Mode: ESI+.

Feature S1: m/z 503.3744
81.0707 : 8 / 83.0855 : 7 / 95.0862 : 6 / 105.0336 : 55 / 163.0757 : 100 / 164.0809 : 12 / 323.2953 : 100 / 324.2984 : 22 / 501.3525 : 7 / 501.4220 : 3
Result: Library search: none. No confident formula. Low-mass fragments fit 95.0862 C7H11+, 83.0855 C6H11+, 81.0707 C6H9+. RT 9.1 min.

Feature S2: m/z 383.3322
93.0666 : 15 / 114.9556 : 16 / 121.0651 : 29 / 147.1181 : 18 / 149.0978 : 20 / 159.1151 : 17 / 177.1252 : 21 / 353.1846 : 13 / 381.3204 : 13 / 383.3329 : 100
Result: Tentative composition C27H43O+. RT 9.1 min.

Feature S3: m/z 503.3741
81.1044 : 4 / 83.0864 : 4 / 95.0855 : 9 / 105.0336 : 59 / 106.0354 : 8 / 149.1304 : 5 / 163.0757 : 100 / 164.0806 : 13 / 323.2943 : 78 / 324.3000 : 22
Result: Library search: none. Ranked ion formulas (unconfirmed): C31H51O5+, score 0.74. Low-mass fragments fit 95.0855 C7H11+. RT 9.1 min.

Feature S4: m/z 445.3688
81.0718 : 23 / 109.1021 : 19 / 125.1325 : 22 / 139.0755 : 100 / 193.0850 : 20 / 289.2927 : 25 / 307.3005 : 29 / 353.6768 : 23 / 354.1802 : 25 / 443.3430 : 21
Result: Main product ions: 307.3005 C21H39O+, 139.0755 C8H11O2+, 125.1325 C9H17+. Tentative composition C29H49O3+. RT 9.1 min.

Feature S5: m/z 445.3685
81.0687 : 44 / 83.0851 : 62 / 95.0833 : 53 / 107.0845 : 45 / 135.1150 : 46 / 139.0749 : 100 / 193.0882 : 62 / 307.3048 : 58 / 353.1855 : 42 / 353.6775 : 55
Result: Tentative composition C29H49O3+. Some main peaks are unassigned, so the spectrum may be mixed. RT 9.1 min.

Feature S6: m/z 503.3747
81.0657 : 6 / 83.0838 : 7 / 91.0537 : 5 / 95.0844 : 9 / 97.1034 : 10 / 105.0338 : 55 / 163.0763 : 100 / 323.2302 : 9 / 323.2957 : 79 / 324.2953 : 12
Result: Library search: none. Ranked ion formulas (unconfirmed): C31H51O5+, score 0.73. If right, neutral C31H50O5, [M+H]+. Under C31H51O5+: fragments: 323.2957 C21H39O2+, 163.0763 C10H11O2+, 105.0338 C7H5O+, 91.0537 C7H7+. RT 9.1 min.

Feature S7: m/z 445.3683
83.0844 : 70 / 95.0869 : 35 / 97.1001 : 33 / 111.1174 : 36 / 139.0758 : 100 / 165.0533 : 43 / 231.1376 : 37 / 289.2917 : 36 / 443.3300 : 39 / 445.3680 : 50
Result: Tentative composition C29H49O3+. RT 9.1 min.

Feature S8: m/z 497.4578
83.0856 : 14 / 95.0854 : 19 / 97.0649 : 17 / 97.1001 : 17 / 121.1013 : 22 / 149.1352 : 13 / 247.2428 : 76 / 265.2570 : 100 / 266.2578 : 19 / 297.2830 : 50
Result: Assigned ions: 247.2428 C18H31+, 121.1013 C9H13+, 97.0649 C6H9O+, 95.0854 C7H11+. The ion is C31H61O4+. RT 9.2 min.

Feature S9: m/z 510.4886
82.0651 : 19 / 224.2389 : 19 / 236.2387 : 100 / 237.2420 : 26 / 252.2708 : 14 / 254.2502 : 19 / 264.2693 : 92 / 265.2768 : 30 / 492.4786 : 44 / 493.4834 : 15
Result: C32H64NO3+; most likely C32H63NO3 as [M+H]+. No structure assigned. Likely class: Sphingolipids. This scan alone may not settle the call. RT 9.2 min.

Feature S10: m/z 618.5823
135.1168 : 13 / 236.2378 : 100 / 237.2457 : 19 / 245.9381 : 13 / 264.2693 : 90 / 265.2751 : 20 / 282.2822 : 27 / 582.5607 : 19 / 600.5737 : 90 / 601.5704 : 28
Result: Main product ions: 600.5737 C40H74NO2+, 236.2378 C16H30N+. A weak lead: Cer 40:3;O2, C40H75NO3, [M+H]+. RT 9.2 min.

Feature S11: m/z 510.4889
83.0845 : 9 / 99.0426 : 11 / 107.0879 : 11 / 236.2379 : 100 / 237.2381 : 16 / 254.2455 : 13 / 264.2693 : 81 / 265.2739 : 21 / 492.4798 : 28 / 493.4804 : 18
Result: Fragments: 264.2693 C18H34N+, 236.2379 C16H30N+. C32H64NO3+; most likely C32H63NO3 as [M+H]+. No structure assigned. Likely class: Sphingolipids. RT 9.2 min.

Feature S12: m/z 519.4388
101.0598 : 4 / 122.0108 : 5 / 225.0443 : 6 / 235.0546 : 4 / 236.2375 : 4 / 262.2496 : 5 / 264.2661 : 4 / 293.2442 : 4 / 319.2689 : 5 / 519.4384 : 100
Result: The ion is C31H60NaO4+. This ion alone may not settle the call. RT 9.3 min.

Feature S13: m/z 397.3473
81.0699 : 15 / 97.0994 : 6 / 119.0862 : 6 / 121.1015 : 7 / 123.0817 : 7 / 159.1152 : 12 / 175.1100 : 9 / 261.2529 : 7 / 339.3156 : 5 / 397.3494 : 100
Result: The ion is C28H45O+. RT 9.3 min.

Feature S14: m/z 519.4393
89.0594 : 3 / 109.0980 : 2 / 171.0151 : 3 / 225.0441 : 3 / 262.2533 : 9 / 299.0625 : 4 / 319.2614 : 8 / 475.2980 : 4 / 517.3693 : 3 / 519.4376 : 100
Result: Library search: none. No confident formula. Low-mass fragments fit 89.0594 C4H9O2+. Commonly read as 89.0594 (polyethylene glycol unit), though other structures fit. RT 9.3 min.

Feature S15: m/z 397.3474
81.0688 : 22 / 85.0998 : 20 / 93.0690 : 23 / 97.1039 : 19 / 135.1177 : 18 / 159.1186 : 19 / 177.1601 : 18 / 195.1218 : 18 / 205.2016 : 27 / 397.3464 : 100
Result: The ion is C28H45O+. This scan alone may not settle the call. Some main peaks are unassigned, so the spectrum may be mixed. RT 9.3 min.

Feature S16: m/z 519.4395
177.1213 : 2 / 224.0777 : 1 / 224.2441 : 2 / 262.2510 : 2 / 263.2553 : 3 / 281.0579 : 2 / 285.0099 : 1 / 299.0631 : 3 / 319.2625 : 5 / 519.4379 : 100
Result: Tentative composition C31H60NaO4+. This ion alone may not settle the call. RT 9.3 min.

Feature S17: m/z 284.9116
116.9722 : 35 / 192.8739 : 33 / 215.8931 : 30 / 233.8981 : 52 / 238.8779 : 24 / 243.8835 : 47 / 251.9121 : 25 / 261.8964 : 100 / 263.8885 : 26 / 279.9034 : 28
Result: Reads as inorganic or metal-containing ion. RT 9.3 min.

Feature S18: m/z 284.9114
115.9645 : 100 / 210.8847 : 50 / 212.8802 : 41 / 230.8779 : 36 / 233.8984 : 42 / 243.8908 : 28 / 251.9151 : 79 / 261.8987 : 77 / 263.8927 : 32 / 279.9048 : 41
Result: Reads as inorganic or metal-containing ion. RT 9.4 min.

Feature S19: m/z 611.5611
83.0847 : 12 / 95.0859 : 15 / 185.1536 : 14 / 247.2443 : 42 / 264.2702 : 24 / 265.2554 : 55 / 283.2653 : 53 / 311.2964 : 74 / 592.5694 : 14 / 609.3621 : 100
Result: Tentative composition C38H75O5+. This ion alone may not settle the call. RT 9.4 min.

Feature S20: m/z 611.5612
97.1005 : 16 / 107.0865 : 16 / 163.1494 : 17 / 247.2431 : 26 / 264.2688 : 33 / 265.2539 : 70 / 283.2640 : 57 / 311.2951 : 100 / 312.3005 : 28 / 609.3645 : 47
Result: Main product ions: 311.2951 C20H39O2+, 283.2640 C18H35O2+, 265.2539 C18H33O+, 247.2431 C18H31+, 163.1494 C12H19+, 97.1005 C7H13+. Tentative composition C38H75O5+. RT 9.4 min.

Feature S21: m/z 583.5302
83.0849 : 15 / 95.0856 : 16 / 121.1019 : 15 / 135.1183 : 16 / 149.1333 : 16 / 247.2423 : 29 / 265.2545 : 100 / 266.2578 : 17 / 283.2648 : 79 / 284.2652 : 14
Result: Assigned ions: 283.2648 C18H35O2+, 247.2423 C18H31+. C36H71O5+; most likely C36H70O5 as [M+H]+. No structure assigned. Likely class: Fatty Acyls. RT 9.5 min.
Candidates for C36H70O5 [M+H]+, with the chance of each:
  12-(12-hydroxyoctadecanoyloxy)octadecanoic acid, CCCCCCC(O)CCCCCCCCCCC(=O)OC(CCCCCC)CCCCCCCCCCC(=O)O (13%)
  12-(7-hydroxyoctadecanoyloxy)octadecanoic acid, CCCCCCCCCCCC(O)CCCCCC(=O)OC(CCCCCC)CCCCCCCCCCC(=O)O (6%)
  not listed (81%)

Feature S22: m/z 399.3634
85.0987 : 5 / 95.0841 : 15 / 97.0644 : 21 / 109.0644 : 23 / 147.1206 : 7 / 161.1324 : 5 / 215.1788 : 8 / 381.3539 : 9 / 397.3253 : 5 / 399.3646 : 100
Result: Fragments: 381.3539 C28H45+, 215.1788 C16H23+, 161.1324 C12H17+, 109.0644 C7H9O+, 97.0644 C6H9O+. The ion is C28H47O+. RT 9.5 min.

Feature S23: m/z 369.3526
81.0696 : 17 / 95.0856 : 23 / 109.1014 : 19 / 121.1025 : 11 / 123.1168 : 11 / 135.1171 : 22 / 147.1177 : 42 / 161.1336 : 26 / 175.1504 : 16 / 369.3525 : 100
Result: [M+H-2H2O]+ of C27H48O2; a weak lead is 5-beta-cholestan-3-beta,6-beta-diol, CC(C)CCCC(C)C1CCC2C3CC(O)C4CC(O)CCC4(C)C3CCC12C or something close to it. Likely class: Steroids and steroid derivatives. RT 9.5 min.
Candidates, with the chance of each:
  Cholesterol, CC(C)CCCC(C)C1CCC2C3CC=C4CC(O)CCC4(C)C3CCC12C as [M+H-H2O]+ (30%)
  5-beta-cholestan-3-beta,6-beta-diol, CC(C)CCCC(C)C1CCC2C3CC(O)C4CC(O)CCC4(C)C3CCC12C as [M+H-2H2O]+ (5%)
  not listed (65%)

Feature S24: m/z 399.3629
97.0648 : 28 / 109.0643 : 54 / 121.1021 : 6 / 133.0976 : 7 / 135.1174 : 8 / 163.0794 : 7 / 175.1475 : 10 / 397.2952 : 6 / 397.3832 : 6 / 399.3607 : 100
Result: Main product ions: 175.1475 C13H19+, 135.1174 C10H15+, 121.1021 C9H13+, 109.0643 C7H9O+, 97.0648 C6H9O+. C28H47O+; most likely C28H46O as [M+H]+. No structure assigned. Likely class: Steroids and steroid derivatives. RT 9.5 min.
Candidates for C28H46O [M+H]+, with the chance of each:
  CCC(C)CCCC(C)C1CCC2C3CCC4=CC(=O)CCC4(C)C3CCC12C (32%)
  campest-4-en-3-one, CC(C)C(C)CCC(C)C1CCC2C3CCC4=CC(=O)CCC4(C)C3CCC12C (14%)
  CC(C)CCCC(C)C1CCC2C3C(C)CC4=CC(=O)CCC4(C)C3CCC12C (7%)
  CCC(CCCC(C)C)C1CCC2C3CCC4=CC(=O)CCC4(C)C3CCC12C (6%)
  CCC(CCCC1CCC2C3CCC4=CC(=O)CCC4(C)C3CCC12C)C(C)C (5%)
  not listed (36%)

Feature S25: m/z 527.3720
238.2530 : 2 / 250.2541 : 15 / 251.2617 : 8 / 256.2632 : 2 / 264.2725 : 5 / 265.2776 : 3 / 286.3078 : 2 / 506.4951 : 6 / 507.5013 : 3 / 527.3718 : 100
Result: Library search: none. No confident formula. RT 9.5 min.

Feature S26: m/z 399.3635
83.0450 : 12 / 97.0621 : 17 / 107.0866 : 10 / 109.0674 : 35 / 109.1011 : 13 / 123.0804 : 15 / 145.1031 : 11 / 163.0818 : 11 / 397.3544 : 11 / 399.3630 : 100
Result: The ion is C28H47O+. This scan alone may not settle the call. RT 9.5 min.

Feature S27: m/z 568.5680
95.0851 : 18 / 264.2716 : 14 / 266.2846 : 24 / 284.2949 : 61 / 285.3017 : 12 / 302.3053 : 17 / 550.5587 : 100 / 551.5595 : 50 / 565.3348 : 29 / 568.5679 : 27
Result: Fragment formulas: 550.5587 C36H72NO2+, 284.2949 C18H38NO+, 266.2846 C18H36N+, 95.0851 C7H11+. A weak lead: Cer 36:0;O2, C36H73NO3, [M+H]+. RT 9.5 min.

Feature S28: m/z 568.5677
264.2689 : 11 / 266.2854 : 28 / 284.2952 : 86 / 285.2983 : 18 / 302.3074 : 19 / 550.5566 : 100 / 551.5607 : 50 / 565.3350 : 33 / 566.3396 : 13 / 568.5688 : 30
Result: Likely the lipid Cer 36:0;O2 (C36H73NO3, [M+H]+). RT 9.5 min.

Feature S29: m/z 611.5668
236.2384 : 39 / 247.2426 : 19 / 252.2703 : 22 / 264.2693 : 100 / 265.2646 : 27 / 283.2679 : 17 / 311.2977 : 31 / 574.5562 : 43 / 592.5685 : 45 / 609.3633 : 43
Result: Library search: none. No confident formula. RT 9.5 min.

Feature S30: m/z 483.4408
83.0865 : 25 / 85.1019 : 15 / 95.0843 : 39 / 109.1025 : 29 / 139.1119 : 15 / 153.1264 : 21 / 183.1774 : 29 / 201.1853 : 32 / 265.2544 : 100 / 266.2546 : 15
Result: The ion is C30H59O4+. This scan alone may not settle the call. RT 9.5 min.

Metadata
Species: Homo sapiens
MS platform: maXis
Material: stool
Clinical group: rotavirus vaccine non-responder
Extract: ethanol extraction
Recent antibiotic use: <1 month
Project: CMI - UVA Fecal Metabolomics 10.11.2018
MassIVE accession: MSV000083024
